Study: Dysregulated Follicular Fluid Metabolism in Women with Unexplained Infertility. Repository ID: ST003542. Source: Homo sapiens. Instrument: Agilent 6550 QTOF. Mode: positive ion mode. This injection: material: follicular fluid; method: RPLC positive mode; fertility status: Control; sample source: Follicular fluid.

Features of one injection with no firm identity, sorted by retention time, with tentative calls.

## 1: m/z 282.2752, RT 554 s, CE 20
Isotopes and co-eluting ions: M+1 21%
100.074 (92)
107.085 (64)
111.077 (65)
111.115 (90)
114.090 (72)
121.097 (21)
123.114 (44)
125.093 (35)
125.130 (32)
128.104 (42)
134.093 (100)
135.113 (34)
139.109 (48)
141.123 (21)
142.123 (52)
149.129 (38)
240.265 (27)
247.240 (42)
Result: Ion formula C18H36NO+; adduct and structure open. A better scan would help confirm this. Some main peaks are unassigned, so the spectrum may be mixed.

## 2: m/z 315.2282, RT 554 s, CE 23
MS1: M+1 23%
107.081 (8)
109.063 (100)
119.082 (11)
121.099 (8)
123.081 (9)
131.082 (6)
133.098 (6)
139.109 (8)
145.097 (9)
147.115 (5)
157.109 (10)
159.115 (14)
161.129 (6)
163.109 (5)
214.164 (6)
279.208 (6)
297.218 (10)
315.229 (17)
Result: [M+H]+ of C21H30O2; a weak lead is progesterone, CC(=O)C1CCC2C3CCC4=CC(=O)CCC4(C)C3CCC12C or something close to it. A better scan would help confirm this.
Chance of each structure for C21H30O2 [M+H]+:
progesterone, CC(=O)C1CCC2C3CCC4=CC(=O)CCC4(C)C3CCC12C, p=0.47
CC(=O)C1CCC2C1CCC1(C)C2CCC2=CC(=O)CCC21C, p=0.14
C=C1CCC(O)CC1=CC=C1CCCC2(C)C(C(C)=O)CCC12, p=0.09
CC(C)C12CCC3C(CCC4=CC(=O)CCC43C)C1CCC2=O, p=0.05
CC(=O)C1CCC2C3CCC4=CCC(=O)CC4(C)C3CCC12C, p=0.03
not listed, p=0.22
Peak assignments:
315.229 = C21H31O2+ precursor
297.218 = C21H29O+ (H2O lost)
279.208 = C21H27+ (2 H2O lost)
159.115 = C12H15+
109.063 = C7H9O+

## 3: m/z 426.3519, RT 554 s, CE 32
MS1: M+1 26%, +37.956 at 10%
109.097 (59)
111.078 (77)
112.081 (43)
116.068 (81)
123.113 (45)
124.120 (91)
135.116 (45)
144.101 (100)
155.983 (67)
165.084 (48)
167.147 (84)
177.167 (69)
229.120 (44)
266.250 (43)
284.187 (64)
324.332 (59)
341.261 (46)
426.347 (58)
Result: Small ions: 144.101 C7H14NO2+, 135.116 C10H15+.

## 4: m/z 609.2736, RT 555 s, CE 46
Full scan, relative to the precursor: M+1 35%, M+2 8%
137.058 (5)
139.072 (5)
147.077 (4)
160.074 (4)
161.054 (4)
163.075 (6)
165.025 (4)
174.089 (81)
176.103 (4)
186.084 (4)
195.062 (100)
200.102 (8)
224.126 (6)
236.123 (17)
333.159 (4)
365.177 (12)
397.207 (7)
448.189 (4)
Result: Ion formula C33H41N2O9+; adduct and structure open.
Peak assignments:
365.177 = C16H29O9+
224.126 = C12H18NO3+
174.089 = C11H12NO+
163.075 = C10H11O2+
161.054 = C5H9N2O4+
160.074 = C10H10NO+
137.058 = C8H9O2+

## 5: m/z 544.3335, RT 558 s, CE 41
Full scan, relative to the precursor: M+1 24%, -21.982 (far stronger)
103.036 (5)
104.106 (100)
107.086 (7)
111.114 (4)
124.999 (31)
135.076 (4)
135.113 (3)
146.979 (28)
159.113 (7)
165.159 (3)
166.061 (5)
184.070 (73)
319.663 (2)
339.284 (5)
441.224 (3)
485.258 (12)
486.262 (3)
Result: Likely the lipid LPC 18:1 (C26H52NO7P, [M+Na]+). Another ion of the same compound would help confirm this.
Peak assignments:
485.258 = C23H43NaO7P+ (C3H9N lost)
339.284 = C19H40NaO3+
184.070 = C9H12O4+•
104.106 = C5H14NO+

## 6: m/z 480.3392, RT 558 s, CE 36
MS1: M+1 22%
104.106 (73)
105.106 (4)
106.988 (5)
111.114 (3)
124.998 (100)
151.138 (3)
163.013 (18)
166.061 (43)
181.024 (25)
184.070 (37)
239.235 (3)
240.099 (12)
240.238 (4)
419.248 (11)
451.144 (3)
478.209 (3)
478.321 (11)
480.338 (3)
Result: Likely formula C24H50NO6P ([M+H]+, ion C24H51NO6P+).
Peak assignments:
480.338 = C24H51NO6P+ precursor
181.024 = C5H10O5P+
166.061 = C5H13NO3P+
124.998 = C2H6O4P+
106.988 = C2H4O3P+
104.106 = C5H14NO+

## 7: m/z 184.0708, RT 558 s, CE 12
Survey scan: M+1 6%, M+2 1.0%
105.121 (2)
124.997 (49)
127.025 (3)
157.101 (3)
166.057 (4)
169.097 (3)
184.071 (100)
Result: Ion formula C5H15NO4P+; adduct and structure open. A better scan would help confirm this.

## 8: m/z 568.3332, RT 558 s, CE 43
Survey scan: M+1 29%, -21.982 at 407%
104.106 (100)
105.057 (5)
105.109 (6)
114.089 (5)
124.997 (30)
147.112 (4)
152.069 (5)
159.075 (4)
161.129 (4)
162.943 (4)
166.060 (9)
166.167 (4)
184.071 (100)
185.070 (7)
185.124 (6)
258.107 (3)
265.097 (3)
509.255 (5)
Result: Likely formula C30H50NO7P ([M+H]+, ion C30H51NO7P+). Class: Glycerophospholipids.
Peak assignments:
184.071 = C5H15NO4P+
152.069 = C8H10NO2+
104.106 = C5H14NO+

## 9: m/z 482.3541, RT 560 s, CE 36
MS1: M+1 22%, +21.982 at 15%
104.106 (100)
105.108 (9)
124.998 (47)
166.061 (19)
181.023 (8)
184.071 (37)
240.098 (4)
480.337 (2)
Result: Likely the lipid LPC O-16:0 (C24H52NO6P, [M+H]+).
Peak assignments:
184.071 = C5H15NO4P+
166.061 = C5H13NO3P+
124.998 = C2H6O4P+
104.106 = C5H14NO+

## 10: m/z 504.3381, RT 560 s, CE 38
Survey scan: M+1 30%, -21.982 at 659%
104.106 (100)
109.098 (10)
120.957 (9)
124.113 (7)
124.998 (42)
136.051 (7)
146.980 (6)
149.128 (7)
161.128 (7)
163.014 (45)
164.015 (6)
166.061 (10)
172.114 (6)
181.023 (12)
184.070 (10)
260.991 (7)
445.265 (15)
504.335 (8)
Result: A weak lead: LPC 18:1, C26H52NO7P, [M+H-H2O]+. Another ion of the same compound would help confirm this.
Peak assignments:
504.335 = C26H51NO6P+ precursor
445.265 = C23H42O6P+ (C3H9N lost)
166.061 = C5H13NO3P+
163.014 = C5H8O4P+
124.998 = C2H6O4P+
104.106 = C5H14NO+

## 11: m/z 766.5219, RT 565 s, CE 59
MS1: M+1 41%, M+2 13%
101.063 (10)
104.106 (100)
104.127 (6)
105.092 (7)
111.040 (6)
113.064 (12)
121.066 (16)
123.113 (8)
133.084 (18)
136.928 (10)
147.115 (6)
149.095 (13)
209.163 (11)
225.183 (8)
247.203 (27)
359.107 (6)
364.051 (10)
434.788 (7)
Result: Small ions: 147.115 C11H15+, 104.106 C5H14NO+. Commonly read as 104.106 (choline), though other structures fit.

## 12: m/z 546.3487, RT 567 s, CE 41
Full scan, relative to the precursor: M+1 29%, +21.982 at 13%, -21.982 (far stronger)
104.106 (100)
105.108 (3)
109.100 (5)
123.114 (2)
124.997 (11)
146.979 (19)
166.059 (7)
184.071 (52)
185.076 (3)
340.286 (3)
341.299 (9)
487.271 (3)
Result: Ion formula probably C26H54NNaO7P+.
Peak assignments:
109.100 = C8H13+
104.106 = C5H14NO+

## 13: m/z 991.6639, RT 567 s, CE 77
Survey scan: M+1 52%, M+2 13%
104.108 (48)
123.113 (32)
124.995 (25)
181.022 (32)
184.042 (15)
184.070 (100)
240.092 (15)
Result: Ion formula probably C48H101N2O14P2+.
Peak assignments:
184.070 = C9H12O4+•

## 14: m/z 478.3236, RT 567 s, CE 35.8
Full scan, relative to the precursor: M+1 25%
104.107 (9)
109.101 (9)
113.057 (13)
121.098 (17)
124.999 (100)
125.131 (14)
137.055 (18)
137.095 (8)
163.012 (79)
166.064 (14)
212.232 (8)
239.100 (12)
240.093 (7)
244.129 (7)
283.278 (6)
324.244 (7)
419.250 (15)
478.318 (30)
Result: Ion formula probably C24H49NO6P+. Another ion of the same compound would help confirm this.
Peak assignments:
419.250 = C21H40O6P+ (C3H9N lost)
244.129 = C8H23NO5P+
166.064 = C12H8N+
137.095 = C9H13O+
125.131 = C9H17+
124.999 = C2H6O4P+
109.101 = C8H13+
104.107 = C5H14NO+

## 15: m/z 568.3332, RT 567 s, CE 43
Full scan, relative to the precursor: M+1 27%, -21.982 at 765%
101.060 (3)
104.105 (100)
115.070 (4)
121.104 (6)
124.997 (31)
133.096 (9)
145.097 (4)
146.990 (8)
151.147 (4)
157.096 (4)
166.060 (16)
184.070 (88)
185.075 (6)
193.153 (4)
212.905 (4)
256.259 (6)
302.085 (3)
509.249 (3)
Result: Ion formula C30H51NO7P+; adduct and structure open. A better scan would help confirm this.

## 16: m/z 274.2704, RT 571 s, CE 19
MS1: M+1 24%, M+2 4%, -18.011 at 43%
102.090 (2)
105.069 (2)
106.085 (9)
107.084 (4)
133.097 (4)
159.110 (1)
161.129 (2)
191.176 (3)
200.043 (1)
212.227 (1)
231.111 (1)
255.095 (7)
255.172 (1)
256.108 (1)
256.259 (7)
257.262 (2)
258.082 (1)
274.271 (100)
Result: Ion formula probably C16H36NO2+. The call may need more than this one scan.

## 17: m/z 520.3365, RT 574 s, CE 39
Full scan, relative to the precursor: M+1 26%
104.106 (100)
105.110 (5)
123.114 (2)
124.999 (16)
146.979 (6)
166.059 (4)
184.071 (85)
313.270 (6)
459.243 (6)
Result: Likely formula C26H50NO7P ([M+H]+, ion C26H51NO7P+). Class: Glycerophospholipids.
Peak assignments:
313.270 = C19H37O3+
184.071 = C5H15NO4P+
124.999 = C2H6O4P+
104.106 = C5H14NO+

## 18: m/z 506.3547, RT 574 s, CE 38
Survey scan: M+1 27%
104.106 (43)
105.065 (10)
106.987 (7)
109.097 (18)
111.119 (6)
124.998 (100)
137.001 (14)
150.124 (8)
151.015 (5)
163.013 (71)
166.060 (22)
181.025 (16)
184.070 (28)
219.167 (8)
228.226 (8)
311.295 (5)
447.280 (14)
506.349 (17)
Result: Ion formula probably C26H53NO6P+. A better scan would help confirm this.
Peak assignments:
181.025 = C5H10O5P+
124.998 = C2H6O4P+
104.106 = C5H14NO+

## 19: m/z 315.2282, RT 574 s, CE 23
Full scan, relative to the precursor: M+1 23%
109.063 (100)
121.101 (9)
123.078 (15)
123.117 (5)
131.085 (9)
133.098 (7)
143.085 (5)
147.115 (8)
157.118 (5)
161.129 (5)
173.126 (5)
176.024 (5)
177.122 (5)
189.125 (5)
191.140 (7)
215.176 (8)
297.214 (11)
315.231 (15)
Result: [M+H]+ of C21H30O2; a weak lead is progesterone, CC(=O)C1CCC2C3CCC4=CC(=O)CCC4(C)C3CCC12C or something close to it. A better scan would help confirm this.
Chance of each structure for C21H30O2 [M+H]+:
progesterone, CC(=O)C1CCC2C3CCC4=CC(=O)CCC4(C)C3CCC12C, p=0.47
CC(=O)C1CCC2C1CCC1(C)C2CCC2=CC(=O)CCC21C, p=0.14
C=C1CCC(O)CC1=CC=C1CCCC2(C)C(C(C)=O)CCC12, p=0.09
CC(C)C12CCC3C(CCC4=CC(=O)CCC43C)C1CCC2=O, p=0.05
CC(=O)C1CCC2C3CCC4=CCC(=O)CC4(C)C3CCC12C, p=0.03
not listed, p=0.22
Peak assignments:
315.231 = C21H31O2+ precursor
189.125 = C13H17O+
147.115 = C11H15+
143.085 = C11H11+
131.085 = C10H11+
123.117 = C9H15+
121.101 = C9H13+
109.063 = C7H9O+

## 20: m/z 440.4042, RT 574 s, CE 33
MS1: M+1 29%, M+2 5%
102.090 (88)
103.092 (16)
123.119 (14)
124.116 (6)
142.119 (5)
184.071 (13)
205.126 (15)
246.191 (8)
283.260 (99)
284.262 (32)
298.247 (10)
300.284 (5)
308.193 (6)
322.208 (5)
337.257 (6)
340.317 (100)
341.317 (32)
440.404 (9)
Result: Candidate ion formulas, none certain: C27H54NO3+, score 0.44.

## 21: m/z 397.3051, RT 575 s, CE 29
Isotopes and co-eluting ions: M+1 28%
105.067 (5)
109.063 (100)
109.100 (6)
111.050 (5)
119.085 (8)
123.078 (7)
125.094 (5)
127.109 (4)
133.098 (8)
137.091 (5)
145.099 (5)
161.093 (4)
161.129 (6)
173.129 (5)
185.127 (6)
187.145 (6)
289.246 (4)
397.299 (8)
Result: Ion formula probably C27H41O2+. A better scan would help confirm this.
Peak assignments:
145.099 = C11H13+
119.085 = C9H11+
109.100 = C8H13+
109.063 = C7H9O+

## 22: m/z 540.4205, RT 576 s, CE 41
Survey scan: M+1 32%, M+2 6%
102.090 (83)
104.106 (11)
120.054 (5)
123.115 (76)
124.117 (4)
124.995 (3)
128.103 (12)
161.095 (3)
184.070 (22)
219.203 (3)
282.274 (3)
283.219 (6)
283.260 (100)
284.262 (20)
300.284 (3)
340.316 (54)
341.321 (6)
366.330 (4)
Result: Small ions: 123.115 C9H15+, 104.106 C5H14NO+.

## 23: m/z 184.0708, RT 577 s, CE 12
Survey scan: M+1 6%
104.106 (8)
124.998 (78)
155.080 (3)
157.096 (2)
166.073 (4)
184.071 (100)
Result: Ion formula probably C5H15NO4P+. Possibly formed in the source.
Peak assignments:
184.071 = C5H15NO4P+ precursor
124.998 = C2H6O4P+ (C3H9N lost)
104.106 = C5H14NO+ (HPO3 lost)

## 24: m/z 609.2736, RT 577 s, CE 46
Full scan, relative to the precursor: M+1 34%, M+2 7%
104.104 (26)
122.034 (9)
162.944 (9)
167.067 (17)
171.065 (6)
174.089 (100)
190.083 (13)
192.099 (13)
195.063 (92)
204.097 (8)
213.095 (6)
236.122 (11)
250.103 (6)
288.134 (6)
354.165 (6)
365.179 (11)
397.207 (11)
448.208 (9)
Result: Likely Reserpine, COC(=O)C1C2CC3c4[nH]c5cc(OC)ccc5c4CCN3CC2CC(OC(=O)c2cc(OC)c(OC)c(OC)c2)C1OC (C33H40N2O9, [M+H]+).

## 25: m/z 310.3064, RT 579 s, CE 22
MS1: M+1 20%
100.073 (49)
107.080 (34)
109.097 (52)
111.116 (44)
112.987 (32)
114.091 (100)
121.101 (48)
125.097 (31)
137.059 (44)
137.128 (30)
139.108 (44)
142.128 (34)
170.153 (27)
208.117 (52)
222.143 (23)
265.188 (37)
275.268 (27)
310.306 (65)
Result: Ion formula probably C20H40NO+. A better scan would help confirm this. Some main peaks are unassigned, so the spectrum may be mixed.
